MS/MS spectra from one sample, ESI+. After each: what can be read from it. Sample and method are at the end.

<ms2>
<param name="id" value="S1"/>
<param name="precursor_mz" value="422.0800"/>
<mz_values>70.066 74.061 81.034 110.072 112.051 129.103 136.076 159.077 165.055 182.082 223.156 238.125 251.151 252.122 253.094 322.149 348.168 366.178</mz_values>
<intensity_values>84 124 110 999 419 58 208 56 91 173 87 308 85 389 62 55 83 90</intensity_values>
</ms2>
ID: Small ions: 159.077 C6H11N2O3+, 129.103 C6H13N2O+, 112.051 C4H6N3O+, 110.072 C5H8N3+, 81.034 C5H5O+, 74.061 C3H8NO+, 70.066 C4H8N+. Commonly read as 110.072 (histidine immonium), though other structures fit. No formula scored well. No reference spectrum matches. Observed at 7.7 min.

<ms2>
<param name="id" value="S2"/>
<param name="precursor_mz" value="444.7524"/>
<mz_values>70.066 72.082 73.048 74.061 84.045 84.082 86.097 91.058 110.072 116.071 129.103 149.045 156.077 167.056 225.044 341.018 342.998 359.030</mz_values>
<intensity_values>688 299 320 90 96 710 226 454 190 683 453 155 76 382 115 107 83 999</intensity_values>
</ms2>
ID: Small ions: 156.077 C6H10N3O2+, 149.045 C5H9O5+, 129.103 C6H13N2O+, 116.071 C5H10NO2+, 110.072 C5H8N3+, 86.097 C5H12N+, 84.082 C5H10N+, 84.045 C4H6NO+, 74.061 C3H8NO+, 72.082 C4H10N+, 70.066 C4H8N+. Commonly read as 110.072 (histidine immonium), 86.097 (leucine or isoleucine immonium), 84.082 (lysine or pipecolate immonium), though other structures fit. No formula scored well. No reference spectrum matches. Observed at 7.7 min.

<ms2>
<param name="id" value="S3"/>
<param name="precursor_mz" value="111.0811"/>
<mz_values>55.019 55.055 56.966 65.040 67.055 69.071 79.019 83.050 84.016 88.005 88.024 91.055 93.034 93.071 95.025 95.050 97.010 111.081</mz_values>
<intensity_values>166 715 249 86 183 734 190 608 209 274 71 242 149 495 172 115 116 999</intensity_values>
<annotation>"C3H3O+ (loss of C4H8)" "C4H7+ (loss of C3H4O)" "" "C5H5+ (loss of C2H6O)" "C5H7+ (loss of C2H4O)" "C5H9+ (loss of C2H2O)" "" "C5H7O+ (loss of C2H4)" "" "" "" "" "" "C7H9+ (loss of H2O)" "" "C6H7O+ (loss of CH4)" "" "C7H11O+ precursor"</annotation>
</ms2>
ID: Ion C7H11O+, likely [M+H]+ of C7H10O; structure open. (p = 0.78). Observed at 7.7 min.

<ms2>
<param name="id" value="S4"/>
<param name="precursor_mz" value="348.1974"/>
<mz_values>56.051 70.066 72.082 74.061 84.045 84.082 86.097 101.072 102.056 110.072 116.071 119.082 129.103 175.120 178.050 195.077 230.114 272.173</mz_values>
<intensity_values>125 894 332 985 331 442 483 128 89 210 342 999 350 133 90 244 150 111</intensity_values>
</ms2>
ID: Small ions: 129.103 C6H13N2O+, 119.082 C4H11N2O2+, 116.071 C5H10NO2+, 110.072 C5H8N3+, 102.056 C4H8NO2+, 101.072 C4H9N2O+, 86.097 C5H12N+, 84.082 C5H10N+, 84.045 C4H6NO+, 74.061 C3H8NO+, 72.082 C4H10N+, 70.066 C4H8N+, 56.051 C3H6N+. Commonly read as 110.072 (histidine immonium), 86.097 (leucine or isoleucine immonium), 84.082 (lysine or pipecolate immonium), though other structures fit. No formula scored well. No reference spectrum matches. Observed at 7.8 min.

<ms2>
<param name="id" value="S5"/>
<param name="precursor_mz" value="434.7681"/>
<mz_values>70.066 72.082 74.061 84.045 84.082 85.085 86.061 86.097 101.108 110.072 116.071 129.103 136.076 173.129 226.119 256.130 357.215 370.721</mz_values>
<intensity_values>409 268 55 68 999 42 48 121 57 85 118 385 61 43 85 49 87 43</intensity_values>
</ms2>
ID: Small ions: 136.076 C8H10NO+, 129.103 C6H13N2O+, 116.071 C5H10NO2+, 110.072 C5H8N3+, 101.108 C5H13N2+, 86.097 C5H12N+, 84.082 C5H10N+, 84.045 C4H6NO+, 74.061 C3H8NO+, 72.082 C4H10N+, 70.066 C4H8N+. Commonly read as 84.082 (lysine or pipecolate immonium), 70.066 (proline immonium), though other structures fit. No formula scored well. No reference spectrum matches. Observed at 7.8 min.

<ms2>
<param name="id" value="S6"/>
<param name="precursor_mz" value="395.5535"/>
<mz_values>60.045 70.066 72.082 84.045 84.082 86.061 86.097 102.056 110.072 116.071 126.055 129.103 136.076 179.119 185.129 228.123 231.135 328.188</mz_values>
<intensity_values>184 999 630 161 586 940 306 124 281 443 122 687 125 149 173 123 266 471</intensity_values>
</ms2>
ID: Small ions: 129.103 C6H13N2O+, 116.071 C5H10NO2+, 110.072 C5H8N3+, 102.056 C4H8NO2+, 86.097 C5H12N+, 86.061 C4H8NO+, 84.082 C5H10N+, 84.045 C4H6NO+, 72.082 C4H10N+, 70.066 C4H8N+, 60.045 C2H6NO+. Commonly read as 110.072 (histidine immonium), 86.097 (leucine or isoleucine immonium), 84.082 (lysine or pipecolate immonium), though other structures fit. No formula scored well. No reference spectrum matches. Observed at 7.8 min.

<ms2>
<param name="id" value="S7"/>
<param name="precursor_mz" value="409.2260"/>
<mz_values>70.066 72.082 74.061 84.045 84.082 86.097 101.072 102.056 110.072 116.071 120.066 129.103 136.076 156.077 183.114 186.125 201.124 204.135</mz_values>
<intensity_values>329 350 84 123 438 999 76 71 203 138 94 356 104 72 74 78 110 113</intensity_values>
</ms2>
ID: Small ions: 156.077 C6H10N3O2+, 136.076 C8H10NO+, 129.103 C6H13N2O+, 120.066 C4H10NO3+, 116.071 C5H10NO2+, 110.072 C5H8N3+, 102.056 C4H8NO2+, 101.072 C4H9N2O+, 86.097 C5H12N+, 84.082 C5H10N+, 84.045 C4H6NO+, 74.061 C3H8NO+, 72.082 C4H10N+, 70.066 C4H8N+. Commonly read as 110.072 (histidine immonium), 86.097 (leucine or isoleucine immonium), 84.082 (lysine or pipecolate immonium), though other structures fit. No formula scored well. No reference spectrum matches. Observed at 7.8 min.

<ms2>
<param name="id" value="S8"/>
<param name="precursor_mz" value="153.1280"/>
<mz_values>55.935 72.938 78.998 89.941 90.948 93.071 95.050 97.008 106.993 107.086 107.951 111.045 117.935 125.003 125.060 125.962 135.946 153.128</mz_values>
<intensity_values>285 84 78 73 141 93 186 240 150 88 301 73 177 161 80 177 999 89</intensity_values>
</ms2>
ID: Ion C10H17O+, likely [M+H]+ of C10H16O; structure open. Much of the strong signal is not assigned to this ion. Observed at 7.8 min.

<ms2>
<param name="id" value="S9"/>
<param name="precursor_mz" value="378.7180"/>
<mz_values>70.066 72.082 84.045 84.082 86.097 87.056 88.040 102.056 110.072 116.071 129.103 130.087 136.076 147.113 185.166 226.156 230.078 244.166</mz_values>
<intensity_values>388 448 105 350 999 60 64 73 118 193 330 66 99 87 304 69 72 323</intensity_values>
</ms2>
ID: Small ions: 147.113 C6H15N2O2+, 130.087 C6H12NO2+, 129.103 C6H13N2O+, 116.071 C5H10NO2+, 110.072 C5H8N3+, 102.056 C4H8NO2+, 88.040 C3H6NO2+, 87.056 C3H7N2O+, 86.097 C5H12N+, 84.082 C5H10N+, 84.045 C4H6NO+, 72.082 C4H10N+, 70.066 C4H8N+. Commonly read as 84.082 (lysine or pipecolate immonium), 70.066 (proline immonium), though other structures fit. No formula scored well. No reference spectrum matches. Observed at 7.8 min.

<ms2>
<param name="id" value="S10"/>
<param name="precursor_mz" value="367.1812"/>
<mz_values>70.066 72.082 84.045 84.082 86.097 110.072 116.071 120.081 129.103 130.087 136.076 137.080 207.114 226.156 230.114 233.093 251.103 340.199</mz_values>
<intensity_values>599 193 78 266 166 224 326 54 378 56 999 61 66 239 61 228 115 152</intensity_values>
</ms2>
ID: Small ions: 130.087 C6H12NO2+, 129.103 C6H13N2O+, 120.081 C8H10N+, 116.071 C5H10NO2+, 110.072 C5H8N3+, 86.097 C5H12N+, 84.082 C5H10N+, 84.045 C4H6NO+, 72.082 C4H10N+, 70.066 C4H8N+. Commonly read as 110.072 (histidine immonium), 86.097 (leucine or isoleucine immonium), 84.082 (lysine or pipecolate immonium), though other structures fit. Formula candidates: C17H27N4O3S+, score 0.13. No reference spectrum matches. Observed at 7.9 min.

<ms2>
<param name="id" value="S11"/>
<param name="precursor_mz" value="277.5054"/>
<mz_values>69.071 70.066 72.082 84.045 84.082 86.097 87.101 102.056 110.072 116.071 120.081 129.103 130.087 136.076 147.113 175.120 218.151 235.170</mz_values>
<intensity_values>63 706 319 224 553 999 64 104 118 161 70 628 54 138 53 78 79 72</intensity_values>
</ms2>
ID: Small ions: 72.082 C4H10N+, 70.066 C4H8N+, 69.071 C5H9+. Commonly read as 70.066 (proline immonium), though other structures fit. No formula scored well. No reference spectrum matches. Observed at 7.9 min.

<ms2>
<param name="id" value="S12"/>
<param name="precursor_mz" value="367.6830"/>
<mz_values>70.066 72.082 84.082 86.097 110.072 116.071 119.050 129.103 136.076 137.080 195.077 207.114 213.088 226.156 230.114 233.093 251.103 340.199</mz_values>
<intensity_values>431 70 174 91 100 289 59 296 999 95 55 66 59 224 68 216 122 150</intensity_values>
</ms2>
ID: Small ions: 129.103 C6H13N2O+, 116.071 C5H10NO2+, 110.072 C5H8N3+, 86.097 C5H12N+, 84.082 C5H10N+, 72.082 C4H10N+, 70.066 C4H8N+. Commonly read as 84.082 (lysine or pipecolate immonium), 70.066 (proline immonium), though other structures fit. No formula scored well. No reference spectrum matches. Observed at 7.9 min.

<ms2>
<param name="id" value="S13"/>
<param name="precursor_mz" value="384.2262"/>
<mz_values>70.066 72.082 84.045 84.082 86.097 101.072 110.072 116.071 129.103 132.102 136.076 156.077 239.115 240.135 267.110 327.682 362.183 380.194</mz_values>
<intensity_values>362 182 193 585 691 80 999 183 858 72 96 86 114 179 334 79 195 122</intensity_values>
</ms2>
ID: Small ions: 156.077 C6H10N3O2+, 132.102 C6H14NO2+, 129.103 C6H13N2O+, 116.071 C5H10NO2+, 110.072 C5H8N3+, 101.072 C4H9N2O+, 86.097 C5H12N+, 84.082 C5H10N+, 84.045 C4H6NO+, 72.082 C4H10N+, 70.066 C4H8N+. Commonly read as 110.072 (histidine immonium), 86.097 (leucine or isoleucine immonium), 84.082 (lysine or pipecolate immonium), though other structures fit. No formula scored well. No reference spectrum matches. Observed at 7.9 min.

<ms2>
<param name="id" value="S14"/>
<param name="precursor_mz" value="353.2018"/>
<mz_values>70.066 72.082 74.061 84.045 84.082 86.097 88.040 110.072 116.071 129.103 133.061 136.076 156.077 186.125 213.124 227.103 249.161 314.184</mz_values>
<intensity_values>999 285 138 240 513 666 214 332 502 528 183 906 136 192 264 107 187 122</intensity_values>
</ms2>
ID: Small ions: 156.077 C6H10N3O2+, 136.076 C8H10NO+, 129.103 C6H13N2O+, 116.071 C5H10NO2+, 110.072 C5H8N3+, 88.040 C3H6NO2+, 86.097 C5H12N+, 84.082 C5H10N+, 84.045 C4H6NO+, 74.061 C3H8NO+, 72.082 C4H10N+, 70.066 C4H8N+. Commonly read as 136.076 (tyrosine immonium), 110.072 (histidine immonium), 86.097 (leucine or isoleucine immonium), though other structures fit. Formula candidates: C17H29N4O2S+, score 0.10. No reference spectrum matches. Observed at 7.9 min.

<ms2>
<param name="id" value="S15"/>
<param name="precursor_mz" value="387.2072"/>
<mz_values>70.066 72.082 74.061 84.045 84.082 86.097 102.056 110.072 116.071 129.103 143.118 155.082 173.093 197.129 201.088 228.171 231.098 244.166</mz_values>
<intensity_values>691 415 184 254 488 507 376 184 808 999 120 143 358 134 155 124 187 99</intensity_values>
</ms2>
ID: Small ions: 173.093 C7H13N2O3+, 129.103 C6H13N2O+, 116.071 C5H10NO2+, 110.072 C5H8N3+, 102.056 C4H8NO2+, 86.097 C5H12N+, 84.082 C5H10N+, 84.045 C4H6NO+, 74.061 C3H8NO+, 72.082 C4H10N+, 70.066 C4H8N+. Commonly read as 110.072 (histidine immonium), 86.097 (leucine or isoleucine immonium), 84.082 (lysine or pipecolate immonium), though other structures fit. Formula candidates: C17H31N4O4S+, score 0.17. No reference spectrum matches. Observed at 7.9 min.

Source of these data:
Sample origin: Mus musculus
Instrument: Q-Exactive
Study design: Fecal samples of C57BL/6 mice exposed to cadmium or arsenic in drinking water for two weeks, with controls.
Strain: C57BL/6
Time: 2 weeks exposure
Material: feces
Medium: drinking water
Method: nanoLC Q-Exactive positive DDA
Title: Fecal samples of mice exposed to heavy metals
